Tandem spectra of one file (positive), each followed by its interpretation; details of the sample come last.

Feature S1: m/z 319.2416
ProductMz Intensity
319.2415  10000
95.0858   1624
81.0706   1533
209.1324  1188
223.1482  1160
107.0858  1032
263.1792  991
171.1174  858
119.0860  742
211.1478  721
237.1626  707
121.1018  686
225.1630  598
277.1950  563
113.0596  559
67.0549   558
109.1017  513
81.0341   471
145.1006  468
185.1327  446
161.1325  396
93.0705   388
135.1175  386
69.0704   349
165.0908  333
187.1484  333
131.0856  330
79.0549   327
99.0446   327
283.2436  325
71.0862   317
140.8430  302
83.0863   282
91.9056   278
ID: Neutral losses: C3H6 to 277.1950, C4H8 to 263.1792. Ion formula probably C24H31+. This ion alone may not settle the call. Retention time: 4.7 min.

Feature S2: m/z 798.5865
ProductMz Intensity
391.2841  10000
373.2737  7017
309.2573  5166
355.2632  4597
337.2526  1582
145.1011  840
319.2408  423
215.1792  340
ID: [2M+NH4]+ of C24H38O4; probably 12-Ketolithocholic acid, CC(CCC(=O)O)C1CCC2C3CCC4CC(O)CCC4(C)C3CC(=O)C12C or a near isomer. Likely class: Steroids and steroid derivatives. This ion alone may not settle the call. Retention time: 4.6 min.

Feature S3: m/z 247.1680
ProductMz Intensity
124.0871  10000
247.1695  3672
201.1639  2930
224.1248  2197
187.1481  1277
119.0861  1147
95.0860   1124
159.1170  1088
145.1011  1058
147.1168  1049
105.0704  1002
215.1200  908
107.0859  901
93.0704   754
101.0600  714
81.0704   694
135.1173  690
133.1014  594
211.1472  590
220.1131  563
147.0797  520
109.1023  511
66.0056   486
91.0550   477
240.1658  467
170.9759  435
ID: Neutral losses: CH2O2 to 201.1639, C2H4O2 to 187.1481. Ion formula probably C16H23O2+. Retention time: 4.5 min.

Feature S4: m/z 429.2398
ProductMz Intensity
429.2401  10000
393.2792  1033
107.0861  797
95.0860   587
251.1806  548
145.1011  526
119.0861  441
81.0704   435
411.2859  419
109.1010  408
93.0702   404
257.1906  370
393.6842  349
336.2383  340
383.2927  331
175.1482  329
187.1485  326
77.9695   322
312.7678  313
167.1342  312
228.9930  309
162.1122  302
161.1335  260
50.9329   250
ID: Low-mass fragments fit 161.1335 C12H17+, 145.1011 C11H13+, 119.0861 C9H11+, 109.1010 C8H13+, 107.0861 C8H11+, 95.0860 C7H11+, 93.0702 C7H9+, 81.0704 C6H9+. Retention time: 4.6 min.

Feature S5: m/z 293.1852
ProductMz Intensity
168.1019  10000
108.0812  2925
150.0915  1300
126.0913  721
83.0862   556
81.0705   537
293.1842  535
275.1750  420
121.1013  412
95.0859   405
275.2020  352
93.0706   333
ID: Composition C16H25N2O3+; not identified further. This scan alone may not settle the call. Retention time: 4.5 min.

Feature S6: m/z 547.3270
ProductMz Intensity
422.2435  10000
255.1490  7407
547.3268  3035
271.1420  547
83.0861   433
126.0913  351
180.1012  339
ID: Likely formula C32H42N4O4 ([M+H]+, ion C32H43N4O4+). This scan alone may not settle the call. Retention time: 4.2 min.

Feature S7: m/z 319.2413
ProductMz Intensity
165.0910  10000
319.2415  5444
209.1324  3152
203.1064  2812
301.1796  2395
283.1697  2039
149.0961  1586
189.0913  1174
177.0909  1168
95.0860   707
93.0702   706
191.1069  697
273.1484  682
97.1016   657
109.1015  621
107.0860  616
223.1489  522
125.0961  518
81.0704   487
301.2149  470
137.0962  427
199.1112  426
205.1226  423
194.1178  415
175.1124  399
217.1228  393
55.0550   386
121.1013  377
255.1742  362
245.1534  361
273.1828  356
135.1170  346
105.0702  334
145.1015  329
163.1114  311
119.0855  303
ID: Ion formula probably C24H31+. This ion alone may not settle the call. Some main peaks are unassigned, so the spectrum may be mixed. Retention time: 4.2 min.

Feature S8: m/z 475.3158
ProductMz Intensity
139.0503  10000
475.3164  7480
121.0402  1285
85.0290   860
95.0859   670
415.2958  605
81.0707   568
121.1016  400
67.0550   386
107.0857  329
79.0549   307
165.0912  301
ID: Low-mass fragments fit 139.0503 C6H7N2O2+, 95.0859 C7H11+, 85.0290 C4H5O2+, 81.0707 C6H9+. Ranked ion formulas (unconfirmed): C27H43N2O5+, score 0.35. Retention time: 4.7 min.

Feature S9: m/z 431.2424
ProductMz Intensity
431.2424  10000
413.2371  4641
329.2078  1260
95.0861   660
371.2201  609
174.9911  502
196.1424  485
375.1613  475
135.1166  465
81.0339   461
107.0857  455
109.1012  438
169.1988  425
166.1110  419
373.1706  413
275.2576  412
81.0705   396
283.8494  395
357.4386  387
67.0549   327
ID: Ion formula probably C25H35O6+. This scan alone may not settle the call. Retention time: 5.0 min.

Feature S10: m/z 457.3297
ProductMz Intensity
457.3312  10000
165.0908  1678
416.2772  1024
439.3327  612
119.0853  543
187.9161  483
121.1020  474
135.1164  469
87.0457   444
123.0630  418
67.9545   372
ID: Main product ions: 165.0908 C10H13O2+, 135.1164 C10H15+, 121.1020 C9H13+, 119.0853 C9H11+. Ion formula probably C29H45O4+. Retention time: 4.7 min.

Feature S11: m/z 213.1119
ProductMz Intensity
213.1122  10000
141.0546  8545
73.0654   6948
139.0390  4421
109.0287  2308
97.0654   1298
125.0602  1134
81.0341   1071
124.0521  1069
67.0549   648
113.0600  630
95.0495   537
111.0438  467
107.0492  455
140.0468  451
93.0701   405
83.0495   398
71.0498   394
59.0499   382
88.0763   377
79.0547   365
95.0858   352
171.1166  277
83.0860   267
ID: Likely formula C11H16O4 ([M+H]+, ion C11H17O4+). Retention time: 4.8 min.

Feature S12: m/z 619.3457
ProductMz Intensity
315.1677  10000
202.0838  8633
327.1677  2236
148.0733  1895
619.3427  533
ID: Assigned ions: 202.0838 C10H13NNaO2+, 148.0733 C7H11NNaO+. Likely Stercobilinogen, CCC1C(=O)NC(Cc2[nH]c(Cc3[nH]c(CC4NC(=O)C(C)C4CC)c(C)c3CCC(=O)O)c(CCC(=O)O)c2C)C1C (C33H48N4O6, [M+Na]+). Retention time: 4.6 min.
Structure candidates for C33H48N4O6 [M+Na]+, most likely first: Stercobilinogen, CCC1C(=O)NC(Cc2[nH]c(Cc3[nH]c(CC4NC(=O)C(C)C4CC)c(C)c3CCC(=O)O)c(CCC(=O)O)c2C)C1C 77%; not listed 23%

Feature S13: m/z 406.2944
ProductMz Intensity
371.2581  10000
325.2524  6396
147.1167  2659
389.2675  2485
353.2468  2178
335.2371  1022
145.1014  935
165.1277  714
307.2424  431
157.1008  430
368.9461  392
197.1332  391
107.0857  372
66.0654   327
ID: Neutral losses: NH3 to 389.2675, H2O + NH3 to 371.2581. Fragment formulas: 371.2581 C24H35O3+, 325.2524 C23H33O+. Likely 3,12-Diketocholanic acid, CC(CCC(=O)O)C1CCC2C3CCC4CC(=O)CCC4(C)C3CC(=O)C12C (C24H36O4, [M+NH4]+). Likely class: Steroids and steroid derivatives. Retention time: 4.7 min.
Structure candidates for C24H36O4 [M+NH4]+, most likely first: 3,12-Diketocholanic acid, CC(CCC(=O)O)C1CCC2C3CCC4CC(=O)CCC4(C)C3CC(=O)C12C 72%; 3,7-Diketocholanic acid, CC(CCC(=O)O)C1CCC2C3C(=O)CC4CC(=O)CCC4(C)C3CCC12C 5%; not listed 23%

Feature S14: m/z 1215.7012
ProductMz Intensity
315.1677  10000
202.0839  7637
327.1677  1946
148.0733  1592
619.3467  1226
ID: Ion formula probably C66H96N8NaO12+. Likely class: Tetrapyrroles and derivatives. Retention time: 4.4 min.
Structure candidates for C33H48N4O6 [2M+Na]+, most likely first: Stercobilinogen, CCC1C(=O)NC(Cc2[nH]c(Cc3[nH]c(CC4NC(=O)C(C)C4CC)c(C)c3CCC(=O)O)c(CCC(=O)O)c2C)C1C 30%; not listed 70%

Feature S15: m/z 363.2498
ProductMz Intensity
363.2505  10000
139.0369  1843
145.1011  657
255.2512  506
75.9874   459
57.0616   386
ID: Ion formula probably C20H36NaO4+. Retention time: 4.7 min.

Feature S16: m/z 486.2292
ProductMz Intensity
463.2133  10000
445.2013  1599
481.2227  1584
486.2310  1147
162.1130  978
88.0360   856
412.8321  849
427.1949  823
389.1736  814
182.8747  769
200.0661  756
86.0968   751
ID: Low-mass fragments fit 162.1130 C7H16NO3+, 86.0968 C5H12N+. Retention time: 4.5 min.

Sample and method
Organism: Homo sapiens
Mass spectrometer: Q Exactive
Clinical group: rheumatoid arthritis
Treatment: anti-inflammatory diet
Material: feces
Method: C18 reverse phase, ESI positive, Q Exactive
Time: visit T2
Extract: methanol-water (1:1)
Study: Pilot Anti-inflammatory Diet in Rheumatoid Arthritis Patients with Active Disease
Tags: rheumatoid arthritis, diet
